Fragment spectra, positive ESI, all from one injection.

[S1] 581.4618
peak 57.0695 4306 <C4H9+> / peak 71.0852 8260 <C5H11+> / peak 83.0849 1719 <C6H11+> / peak 85.1007 10000 <C6H13+> / peak 89.0592 7590 / peak 111.1162 2287 <C8H15+> / peak 131.1064 1953 <C7H15O2+> / peak 133.0860 3468 / peak 279.0601 1831 / peak 501.3762 3847 <C28H53O7+ loss of C3H12O2>
ID: Tentatively CCCCCCCCCCCCCCCOCCOCCOCCOCCOCCOCCOCCOCCO or a related isomer (C31H64O9, [M+H]+). Likely class: Organooxygen compounds. tR 628 s.
Ranked candidates for C31H64O9 [M+H]+: CCCCCCCCCCCCCCCOCCOCCOCCOCCOCCOCCOCCOCCO (0.27); CCCCCCCCCCCCCOCC(C)OCC(C)OCCOCCOCCOCCOCCOCCO (0.08); CCCCCCCCCCCCCOCCOCCOCCOCCOCCOCCOCCOCCOCC (0.03); none of these (0.62)

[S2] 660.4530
peak 89.0591 3826 <C4H9O2+> / peak 101.0592 1437 <C5H9O2+> / peak 104.1065 779 / peak 133.0855 4414 / peak 145.0855 1764 <C7H13O3+> / peak 171.1374 4951 <C10H19O2+> / peak 185.1530 10000 <C11H21O2+> / peak 363.1615 2534 / peak 364.1660 2258 / peak 532.3785 992
ID: Tentative composition C31H66NO13+. tR 513 s.

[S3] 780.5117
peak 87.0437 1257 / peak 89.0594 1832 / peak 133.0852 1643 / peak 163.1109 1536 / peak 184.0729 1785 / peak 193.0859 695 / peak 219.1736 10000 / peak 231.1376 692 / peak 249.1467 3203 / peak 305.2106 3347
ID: Fragments with one fitting formula: 163.1109 C11H15O+, 89.0594 C4H9O2+, 87.0437 C4H7O2+. Commonly read as 89.0594 (polyethylene glycol unit), though other structures fit. tR 540 s.

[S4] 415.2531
peak 87.0436 583 <C4H7O2+> / peak 89.0591 10000 <C4H9O2+ from *CCOCCO> / peak 103.0384 679 <C4H7O3+> / peak 107.0697 764 <C4H11O3+ from *OCCOCCO> / peak 117.0540 2324 <C5H9O3+> / peak 118.0573 953 / peak 131.0697 2108 <C6H11O3+> / peak 132.0730 987 / peak 133.0853 8579 / peak 177.1115 1372 <C8H17O4+ from *CCOCCOCCOCCO>
ID: [M+H]+ of C18H38O10, probably Nonaethylene glycol, OCCOCCOCCOCCOCCOCCOCCOCCOCCO. Likely class: Organooxygen compounds. tR 310 s.
Ranked candidates for C18H38O10 [M+H]+: Nonaethylene glycol, OCCOCCOCCOCCOCCOCCOCCOCCOCCO (0.73); none of these (0.27)

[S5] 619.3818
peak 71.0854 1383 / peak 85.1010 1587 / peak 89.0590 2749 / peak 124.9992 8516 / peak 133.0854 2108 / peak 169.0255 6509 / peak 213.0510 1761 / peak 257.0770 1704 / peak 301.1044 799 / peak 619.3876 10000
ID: Ranked ion formulas (unconfirmed): C28H60O12P+, score 0.60; C33H56NaO9+, score 0.28. Top candidate: [M+H]+ of C28H59O12P. Under C28H60O12P+: assigned ions: 301.1044 C10H22O8P+, 257.0770 C8H18O7P+, 213.0510 C6H14O6P+, 169.0255 C4H10O5P+, 124.9992 C2H6O4P+, 89.0590 C4H9O2+, 85.1010 C6H13+, 71.0854 C5H11+. tR 553 s.

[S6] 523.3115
peak 89.0595 1910 <C4H9O2+> / peak 133.0856 770 / peak 197.1164 1412 <C11H17O3+> / peak 215.1269 10000 <C11H19O4+> / peak 241.1440 1731 / peak 259.1533 4253 <C13H23O5+> / peak 285.1696 3540 <C15H25O5+> / peak 303.1790 1746 <C15H27O6+> / peak 505.2035 1534
ID: Tentative composition C25H47O11+. Another ion of the same compound would help confirm this. tR 357 s.

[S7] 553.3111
peak 323.0856 438 <C10H21NaO8P+> / peak 367.1118 3179 <C12H25NaO9P+> / peak 368.1152 470 / peak 411.3069 1305 <C22H44NaO5+> / peak 412.3105 358 / peak 473.3435 8159 <C24H50NaO7+ loss of HPO3> / peak 474.3467 2483 / peak 475.3495 336 / peak 535.2990 880 <C24H49NaO9P+ loss of H2O> / peak 553.3095 10000 <C24H51NaO10P+ (precursor)>
ID: Ion C24H51NaO10P+, likely [M+Na]+ of C24H51O10P; structure open. tR 576 s.
Ranked candidates for C24H51O10P [M+Na]+: CCCCCCCCCCCCOCCOCCOCCOCCOCCOCCOP(=O)(O)O (in silico) (0.16); none of these (0.84)

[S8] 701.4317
peak 89.0590 873 <C4H9O2+> / peak 139.1112 457 <C9H15O+> / peak 168.0802 305 / peak 229.1440 464 / peak 243.1580 10000 <C13H23O4+>
ID: Tentative composition C33H65O15+. Another ion of the same compound would help confirm this. tR 469 s.

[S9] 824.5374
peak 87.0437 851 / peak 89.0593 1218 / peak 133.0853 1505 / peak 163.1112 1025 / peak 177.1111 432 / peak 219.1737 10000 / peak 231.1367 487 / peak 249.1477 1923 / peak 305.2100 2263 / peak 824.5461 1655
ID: Fragments with one fitting formula: 163.1112 C11H15O+, 89.0593 C4H9O2+, 87.0437 C4H7O2+. tR 540 s.

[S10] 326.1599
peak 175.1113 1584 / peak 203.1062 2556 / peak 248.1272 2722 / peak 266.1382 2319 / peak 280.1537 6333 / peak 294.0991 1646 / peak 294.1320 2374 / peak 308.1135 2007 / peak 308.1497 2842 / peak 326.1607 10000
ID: Mass differences fit CH4O to 294.1320, CH2O2 to 280.1537, C2H4O2 to 266.1382. tR 229 s.

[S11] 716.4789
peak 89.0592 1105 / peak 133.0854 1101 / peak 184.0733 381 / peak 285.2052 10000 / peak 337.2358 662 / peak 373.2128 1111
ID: Fragments with one fitting formula: 89.0592 C4H9O2+. tR 539 s.

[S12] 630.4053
peak 89.0592 1145 <C4H9O2+> / peak 133.0854 1289 / peak 225.1841 6655 <C14H25O2+> / peak 229.1423 469 <C12H21O4+> / peak 243.1582 10000 <C13H23O4+> / peak 243.1908 784
ID: Ion C29H60NO13+, likely [M+NH4]+ of C29H56O13; structure open. tR 466 s.

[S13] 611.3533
peak 227.2005 511 <C14H27O2+> / peak 323.0858 739 <C10H21NaO8P+> / peak 367.1114 659 <C12H25NaO9P+> / peak 411.1381 4082 <C14H29NaO10P+> / peak 412.1417 1152 / peak 469.3488 912 <C25H50NaO6+> / peak 531.3854 7007 <C27H56NaO8+ loss of HPO3> / peak 532.3887 4417 / peak 593.3405 728 <C27H55NaO10P+ loss of H2O> / peak 611.3519 10000 <C27H57NaO11P+ (precursor)>
ID: Tentative composition C27H57NaO11P+. tR 574 s.
Ranked candidates for C27H57O11P [M+Na]+: CCCCCCCCCCCCCOCCOCCOCCOCCOCCOCCOCCOP(=O)(O)O (in silico) (0.14); none of these (0.86)

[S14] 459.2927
peak 89.0616 62 / peak 133.0813 55 / peak 315.1765 231 <C14H28NaO6+> / peak 459.2910 10000 <C22H44NaO8+ (precursor)>
ID: Ion formula C22H44NaO8+; adduct and structure open. This scan alone may not settle the call. tR 536 s.
Ranked candidates for C22H44O8 [M+Na]+: CCCCCCCCCCOCCOCCOCCOCCOCCOCC(=O)O (0.19); none of these (0.81)

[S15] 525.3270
peak 89.0594 545 <C4H9O2+> / peak 225.1848 683 <C14H25O2+> / peak 243.1584 10000 <C13H23O4+> / peak 243.1931 2069 / peak 493.2280 462
ID: Tentative composition C25H49O11+. Another ion of the same compound would help confirm this. tR 460 s.

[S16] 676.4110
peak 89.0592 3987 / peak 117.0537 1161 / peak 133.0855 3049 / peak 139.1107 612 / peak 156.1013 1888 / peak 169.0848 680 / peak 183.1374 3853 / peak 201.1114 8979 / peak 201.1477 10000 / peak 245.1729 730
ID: Fragments with one fitting formula: 156.1013 C8H14NO2+, 117.0537 C5H9O3+, 89.0592 C4H9O2+. Commonly read as 89.0592 (polyethylene glycol unit), though other structures fit. tR 377 s.

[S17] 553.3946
peak 62.0087 633 / peak 73.0448 611 / peak 141.1651 607 / peak 198.9706 602 / peak 209.0408 699 / peak 227.1994 10000 <C14H27O2+> / peak 256.2519 631 / peak 266.8204 621 / peak 372.0092 650 / peak 420.3673 609
ID: Tentative composition C28H57O10+. tR 586 s.
Ranked candidates for C28H56O10 [M+H]+: CCCCCCCCCCCC(=O)OCCOCCOCCOCCOCCOCCOCCOCCO (0.37); none of these (0.63)

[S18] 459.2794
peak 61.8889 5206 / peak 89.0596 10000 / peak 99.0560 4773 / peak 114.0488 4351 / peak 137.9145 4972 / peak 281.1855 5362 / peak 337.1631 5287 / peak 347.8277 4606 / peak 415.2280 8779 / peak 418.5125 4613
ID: Tentatively decaethylene glycol, OCCOCCOCCOCCOCCOCCOCCOCCOCCOCCO (C20H42O11, [M+H]+). tR 309 s.

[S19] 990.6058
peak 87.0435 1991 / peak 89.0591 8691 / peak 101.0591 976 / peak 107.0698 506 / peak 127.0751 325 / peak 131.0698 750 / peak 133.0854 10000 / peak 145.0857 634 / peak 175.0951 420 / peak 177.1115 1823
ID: Fragments with one fitting formula: 145.0857 C7H13O3+, 131.0698 C6H11O3+, 107.0698 C4H11O3+, 101.0591 C5H9O2+, 89.0591 C4H9O2+, 87.0435 C4H7O2+. Commonly read as 89.0591 (polyethylene glycol unit), though other structures fit. tR 288 s.

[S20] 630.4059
peak 89.0591 1096 <C4H9O2+> / peak 133.0854 1164 / peak 199.1321 10000 <C11H19O3+> / peak 201.1125 332 / peak 215.1269 5430 <C11H19O4+> / peak 245.1378 378
ID: Ion C29H60NO13+, likely [M+NH4]+ of C29H56O13; structure open. tR 397 s.

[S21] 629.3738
peak 89.0592 2331 <C4H9O2+> / peak 133.0855 1801 / peak 197.1526 3010 <C12H21O2+> / peak 213.1470 1196 <C12H21O3+> / peak 215.1264 4433 <C11H19O4+> / peak 215.1636 10000 <C12H23O3+> / peak 275.1824 1453 / peak 437.2331 1005 / peak 501.2597 1874 / peak 585.4078 889
ID: Ion C29H57O14+, likely [M+H]+ of C29H56O14; structure open. This scan alone may not settle the call. tR 403 s.
Ranked candidates for C29H56O14 [M+H]+: O=C(O)CCCCCCCC(=O)OCCOCCOCCOCCOCCOCCOCCOCCOCCOCCO (in silico) (0.11); none of these (0.89)

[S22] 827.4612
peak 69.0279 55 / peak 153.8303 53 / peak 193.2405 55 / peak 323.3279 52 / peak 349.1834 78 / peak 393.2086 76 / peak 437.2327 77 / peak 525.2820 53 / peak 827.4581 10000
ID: Ion formula C37H72NaO18+; adduct and structure open. Another ion of the same compound would help confirm this. tR 382 s.

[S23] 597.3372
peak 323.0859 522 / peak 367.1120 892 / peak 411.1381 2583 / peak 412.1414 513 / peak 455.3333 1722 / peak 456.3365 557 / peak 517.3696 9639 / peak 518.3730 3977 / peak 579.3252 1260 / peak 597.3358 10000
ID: Mass differences fit H2O to 579.3252, HPO3 to 517.3696. tR 579 s.

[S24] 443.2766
peak 71.0851 2399 <C5H11+> / peak 85.1006 2355 <C6H13+> / peak 89.0591 5361 <C4H9O2+> / peak 124.9992 7114 <C2H6O4P+> / peak 133.0853 4370 / peak 169.0254 6011 <C4H10O5P+> / peak 177.1115 2377 <C8H17O4+> / peak 231.0620 1882 <C6H16O7P+> / peak 275.0880 10000 <C8H20O8P+> / peak 443.2794 1482 <C20H44O8P+ (precursor)>
ID: Tentatively CCCCCCCCCCCCOCCOCCOCCOCCOP(=O)(O)O or a related isomer (C20H43O8P, [M+H]+). Likely class: Organic phosphoric acids and derivatives. tR 538 s.
Ranked candidates for C20H43O8P [M+H]+: CCCCCCCCCCCCOCCOCCOCCOCCOP(=O)(O)O (0.65); none of these (0.35)

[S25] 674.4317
peak 89.0595 1030 <C4H9O2+> / peak 97.9072 674 / peak 133.0856 1100 / peak 157.1691 442 / peak 177.1116 448 <C8H17O4+> / peak 199.1324 10000 <C11H19O3+> / peak 215.1273 1580 <C11H19O4+> / peak 342.2686 419 / peak 506.2868 417 / peak 540.1130 418
ID: Ion C31H64NO14+, likely [M+NH4]+ of C31H60O14; structure open. tR 403 s.

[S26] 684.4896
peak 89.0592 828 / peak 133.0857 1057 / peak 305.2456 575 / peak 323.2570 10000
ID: Fragments with one fitting formula: 89.0592 C4H9O2+. tR 501 s.

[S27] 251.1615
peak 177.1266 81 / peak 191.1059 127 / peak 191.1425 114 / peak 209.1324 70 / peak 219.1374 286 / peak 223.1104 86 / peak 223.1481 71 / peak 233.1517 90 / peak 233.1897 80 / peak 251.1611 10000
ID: Not annotated. tR 510 s.

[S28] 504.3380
peak 73.0280 1511 <C3H5O2+> / peak 87.0436 3142 <C4H7O2+> / peak 89.0592 10000 <C4H9O2+> / peak 90.0625 1300 / peak 117.0541 1073 <C5H9O3+> / peak 131.0699 1362 <C6H11O3+> / peak 133.0855 8530 / peak 134.0888 1552 / peak 175.0962 865 <C8H15O4+> / peak 177.1116 1680 <C8H17O4+>
ID: Ion C22H50NO11+, likely [M+NH4]+ of C22H46O11; structure open. Likely class: Organooxygen compounds. tR 256 s.
Ranked candidates for C22H46O11 [M+NH4]+: CCOCCOCCOCCOCCOCCOCCOCCOCCOCCOCCO (0.10); OCCOCCOCCOCCOCCCCOCCOCCOCCOCCOCCO (0.07); none of these (0.83)

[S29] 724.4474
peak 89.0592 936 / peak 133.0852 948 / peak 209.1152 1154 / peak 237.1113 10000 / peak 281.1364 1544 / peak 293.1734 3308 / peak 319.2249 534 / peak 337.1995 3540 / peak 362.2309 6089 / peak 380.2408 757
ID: Fragments with one fitting formula: 89.0592 C4H9O2+. tR 504 s.

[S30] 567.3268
peak 227.1999 612 <C14H27O2+> / peak 323.0854 372 <C10H21NaO8P+> / peak 367.1116 4844 <C12H25NaO9P+> / peak 368.1151 571 / peak 425.3224 423 <C23H46NaO5+> / peak 469.3482 204 / peak 487.3589 6597 <C25H52NaO7+ loss of HPO3> / peak 488.3623 1741 / peak 549.3140 385 <C25H51NaO9P+ loss of H2O> / peak 567.3248 10000 <C25H53NaO10P+ (precursor)>
ID: Tentative composition C25H53NaO10P+. tR 579 s.
Ranked candidates for C25H53O10P [M+Na]+: CCCCCCCCCCCCCOCCOCCOCCOCCOCCOCCOP(=O)(O)O (0.33); CC(C)CCCCCCCCCCOCCOCCOCCOCCOCCOCCOP(=O)(O)O (0.05); none of these (0.62)

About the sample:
Source given for the study: environmental samples
Acquired on: LTQ Orbitrap Elite
Method: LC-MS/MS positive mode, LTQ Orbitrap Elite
Latitude and longitude as deposited: 32.63 N, 117.14 W
Setting: surf zone
Extract: PPL solid-phase extraction
Material: seawater or river water
Title: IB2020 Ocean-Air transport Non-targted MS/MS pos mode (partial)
